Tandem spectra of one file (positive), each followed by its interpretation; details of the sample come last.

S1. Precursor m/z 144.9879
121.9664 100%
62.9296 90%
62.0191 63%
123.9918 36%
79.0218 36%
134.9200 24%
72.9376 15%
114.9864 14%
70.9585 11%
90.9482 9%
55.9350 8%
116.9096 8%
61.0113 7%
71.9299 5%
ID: Likely inorganic or metal-containing ion. Retention 39 s. Energy setting: 57.

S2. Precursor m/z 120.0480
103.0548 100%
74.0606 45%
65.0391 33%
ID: Ion formula probably C4H10NOS+. Another ion of the same compound would help confirm this. Retention 39 s. Energy setting: 57.

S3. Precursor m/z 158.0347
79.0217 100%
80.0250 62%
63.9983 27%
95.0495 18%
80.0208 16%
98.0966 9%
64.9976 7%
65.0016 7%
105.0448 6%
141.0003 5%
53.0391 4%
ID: Fragments with one fitting formula: 95.0495 C6H7O+, 80.0250 C3H2N3+. The spectrum may be mixed. Retention 39 s. Energy setting: 57.

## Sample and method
Instrument: Thermo Q Exactive HF hybrid Orbitrap
Run details: medium: Brain Heart Infusion; material: bacterial growth medium; dose: 20 µM; treatment: Lobelinehydrochloride; run type: medium control; chromatography: HILIC; ACQUITY UPLC BEH Amide (150 x 2.1mm,1.7um)
Data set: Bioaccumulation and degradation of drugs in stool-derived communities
